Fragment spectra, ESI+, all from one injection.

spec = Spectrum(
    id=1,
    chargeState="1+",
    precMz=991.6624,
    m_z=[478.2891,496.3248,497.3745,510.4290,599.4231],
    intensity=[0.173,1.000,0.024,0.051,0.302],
    assignment=["C23H45NO7P+","C27H46NO7+","","","C30H64O9P+"]
)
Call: Ion formula C48H101N2O14P2+; adduct and structure open. This scan alone may not settle the call. Estimated probability 0.97. Retention 1103 s.

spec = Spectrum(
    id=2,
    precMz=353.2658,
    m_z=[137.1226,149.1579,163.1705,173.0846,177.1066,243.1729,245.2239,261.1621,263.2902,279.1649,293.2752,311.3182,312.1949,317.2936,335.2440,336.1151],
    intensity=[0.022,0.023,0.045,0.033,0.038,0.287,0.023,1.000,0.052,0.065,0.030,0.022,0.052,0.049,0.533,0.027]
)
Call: Ion formula C21H37O4+; adduct and structure open. This scan alone may not settle the call. Some main peaks are unassigned, so the spectrum may be mixed. Retention 1097 s.

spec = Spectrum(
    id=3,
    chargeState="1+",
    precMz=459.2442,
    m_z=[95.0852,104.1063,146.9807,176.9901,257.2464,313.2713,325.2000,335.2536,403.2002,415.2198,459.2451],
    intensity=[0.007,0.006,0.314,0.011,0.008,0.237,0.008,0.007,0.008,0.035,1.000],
    assignment=["","","C2H5NaO4P+","","","C19H37O3+ (C2H4NaO4P lost)","","","","C19H37NaO6P+ (C2H4O lost)","precursor"]
)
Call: Tentatively C=COP(=O)(O)OCC(O)COC(=O)CCCCCCCCCCCCCCC or a related isomer (C21H41O7P, [M+Na]+). Class: Glycerophospholipids. Estimated probability 0.51. Retention 1100 s.
Ranked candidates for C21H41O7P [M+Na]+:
  C=COP(=O)(O)OCC(O)COC(=O)CCCCCCCCCCCCCCC 0.25
  CCCCCCCCCCCCCCCC(=O)OCC(O)COP1(=O)OCCO1 (in silico) 0.10
  other 0.65

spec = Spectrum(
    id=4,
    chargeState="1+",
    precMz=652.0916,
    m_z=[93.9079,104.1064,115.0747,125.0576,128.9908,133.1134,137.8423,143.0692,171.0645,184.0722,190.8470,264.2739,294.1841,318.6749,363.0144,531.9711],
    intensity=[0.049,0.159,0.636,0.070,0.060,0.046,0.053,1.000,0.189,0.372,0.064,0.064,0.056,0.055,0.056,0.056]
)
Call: Fragments with one fitting formula: 143.0692 C7H11O3+, 115.0747 C6H11O2+, 104.1064 C5H14NO+. Often a marker: 104.1064 (choline); isomers are possible. Formula: undetermined. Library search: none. Retention 1115 s.

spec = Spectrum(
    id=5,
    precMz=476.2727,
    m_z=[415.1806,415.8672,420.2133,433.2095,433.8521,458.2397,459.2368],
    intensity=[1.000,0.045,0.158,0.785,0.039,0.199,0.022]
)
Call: Ion formula C21H44NNaO7P+; adduct and structure open. This scan alone may not settle the call. Some main peaks are unassigned, so the spectrum may be mixed. Retention 1141 s.

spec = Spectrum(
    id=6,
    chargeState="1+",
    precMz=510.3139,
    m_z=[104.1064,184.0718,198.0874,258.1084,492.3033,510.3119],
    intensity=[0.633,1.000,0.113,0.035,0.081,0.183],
    assignment=["C5H14NO+","C5H15NO4P+","C6H17NO4P+","","C24H47NO7P+ (H2O lost)","precursor"]
)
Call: Tentatively the lipid LPC 16:1;O (C24H48NO8P, [M+H]+). Estimated probability 0.94. Retention 1099 s.

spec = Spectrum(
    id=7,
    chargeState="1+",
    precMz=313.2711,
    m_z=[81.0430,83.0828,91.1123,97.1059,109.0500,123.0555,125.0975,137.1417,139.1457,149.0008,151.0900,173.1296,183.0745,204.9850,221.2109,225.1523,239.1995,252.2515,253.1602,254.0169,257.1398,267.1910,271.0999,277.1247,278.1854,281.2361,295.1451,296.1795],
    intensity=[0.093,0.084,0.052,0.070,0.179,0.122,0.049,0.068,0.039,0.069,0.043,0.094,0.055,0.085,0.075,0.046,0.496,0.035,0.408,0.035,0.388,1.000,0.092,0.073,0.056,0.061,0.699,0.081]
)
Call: Best ion formula, uncertain: C19H37O3+. Some main peaks are unassigned, so the spectrum may be mixed. Retention 1091 s.

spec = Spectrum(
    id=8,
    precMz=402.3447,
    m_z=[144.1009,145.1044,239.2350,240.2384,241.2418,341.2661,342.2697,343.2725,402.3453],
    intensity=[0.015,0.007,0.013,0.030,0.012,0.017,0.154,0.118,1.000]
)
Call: Precursor loses C3H9N to 343.2725. Fragments with one fitting formula: 144.1009 C7H14NO2+. Formula: undetermined. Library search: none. Retention 1084 s.

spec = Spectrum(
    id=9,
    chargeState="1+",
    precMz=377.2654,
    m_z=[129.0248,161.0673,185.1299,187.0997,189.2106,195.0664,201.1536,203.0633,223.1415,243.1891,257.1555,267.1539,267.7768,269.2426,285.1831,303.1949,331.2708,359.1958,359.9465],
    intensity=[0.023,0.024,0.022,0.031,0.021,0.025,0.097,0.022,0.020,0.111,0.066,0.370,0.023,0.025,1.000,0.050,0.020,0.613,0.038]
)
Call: Ion formula C23H37O4+; adduct and structure open. This scan alone may not settle the call. Some main peaks are unassigned, so the spectrum may be mixed. Retention 1080 s.

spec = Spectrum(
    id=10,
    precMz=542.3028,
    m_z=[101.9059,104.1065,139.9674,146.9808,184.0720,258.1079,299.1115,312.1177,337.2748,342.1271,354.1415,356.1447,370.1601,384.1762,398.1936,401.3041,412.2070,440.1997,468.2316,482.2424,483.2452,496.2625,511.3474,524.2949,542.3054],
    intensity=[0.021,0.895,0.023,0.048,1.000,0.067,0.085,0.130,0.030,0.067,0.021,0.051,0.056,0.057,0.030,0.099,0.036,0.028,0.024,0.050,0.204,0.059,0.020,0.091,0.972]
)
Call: Ranked ion formulas (unconfirmed): C26H44N3O9+ (88% of fragment height). The first would be C26H43N3O9 as [M+H]+. If C26H44N3O9+: peaks explained: 524.2949 C26H42N3O8+, 496.2625 C24H38N3O8+, 342.1271 C14H20N3O7+, 312.1177 C13H18N3O6+, 299.1115 C14H19O7+, 104.1065 C5H14NO+. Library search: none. Retention 1120 s.

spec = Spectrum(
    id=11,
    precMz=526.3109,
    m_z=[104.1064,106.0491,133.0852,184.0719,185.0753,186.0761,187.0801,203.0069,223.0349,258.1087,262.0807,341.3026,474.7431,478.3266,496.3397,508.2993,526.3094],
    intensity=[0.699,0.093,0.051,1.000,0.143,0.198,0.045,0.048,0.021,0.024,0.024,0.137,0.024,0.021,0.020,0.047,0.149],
    assignment=["C5H14NO+","C3H8NO3+","C6H13O3+","C5H15NO4P+","","","","","","","","C21H41O3+ (C3H8NO6P lost)","","","","C24H47NO8P+ (H2O lost)","precursor"]
)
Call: Likely the lipid LPS 18:0 (C24H48NO9P, [M+H]+). Estimated probability 0.88. Retention 1120 s.

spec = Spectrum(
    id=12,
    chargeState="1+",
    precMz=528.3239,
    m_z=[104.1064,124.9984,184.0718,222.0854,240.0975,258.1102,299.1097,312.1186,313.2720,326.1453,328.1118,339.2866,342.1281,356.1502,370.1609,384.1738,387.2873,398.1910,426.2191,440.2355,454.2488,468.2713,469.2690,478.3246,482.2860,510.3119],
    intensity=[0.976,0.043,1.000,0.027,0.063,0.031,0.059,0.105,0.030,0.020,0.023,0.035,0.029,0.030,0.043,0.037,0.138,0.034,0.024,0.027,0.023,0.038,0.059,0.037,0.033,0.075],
    assignment=["C5H14NO+","C2H6O4P+","C5H15NO4P+","","C8H19NO5P+","","","C11H23NO7P+","","","","","","","C14H29NO8P+ (C10H22O lost)","","","","","","","","","","",""]
)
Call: Tentatively the lipid LPC 16:0;O2 (C24H50NO9P, [M+H]+). This scan alone may not settle the call. Estimated probability 0.66. Retention 1117 s.

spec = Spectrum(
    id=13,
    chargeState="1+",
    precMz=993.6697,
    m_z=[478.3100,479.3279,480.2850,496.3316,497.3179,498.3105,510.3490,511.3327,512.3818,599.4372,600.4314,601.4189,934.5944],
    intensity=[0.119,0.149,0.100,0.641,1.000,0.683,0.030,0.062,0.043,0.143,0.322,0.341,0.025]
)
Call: Best ion formula, uncertain: C48H101N2O14P2+. The selected precursor is its M+2 isotope peak. Estimated probability 0.81. Retention 1099 s.

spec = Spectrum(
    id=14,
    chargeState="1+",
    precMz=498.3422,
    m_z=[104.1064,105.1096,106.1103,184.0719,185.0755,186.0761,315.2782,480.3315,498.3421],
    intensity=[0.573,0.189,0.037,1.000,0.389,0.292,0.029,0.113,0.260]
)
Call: Best ion formula, uncertain: C24H51NO7P+. The selected precursor is its M+2 isotope peak. Estimated probability 0.73. Retention 1094 s.

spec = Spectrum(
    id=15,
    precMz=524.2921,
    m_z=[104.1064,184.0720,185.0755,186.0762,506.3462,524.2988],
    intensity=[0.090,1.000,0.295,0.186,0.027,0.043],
    assignment=["C5H14NO+","C5H15NO4P+","","","","precursor"]
)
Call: Tentatively the lipid PC 16:1;O (C24H46NO9P, [M+H]+). Estimated probability 0.67. Retention 1102 s.

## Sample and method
Sample origin: Mus musculus
Study design: Lipidomics of mouse lungs during normal postnatal development, comparing post-natal day 7, day 14 and adult animals. Lipid fractions from a modified Folch extraction were analysed by LC-MS/MS.
Material: lung
Method: LC-MS/MS lipidomics, HSS T3 column, Velos Orbitrap, positive mode
Strain: C57BL/6J
Study: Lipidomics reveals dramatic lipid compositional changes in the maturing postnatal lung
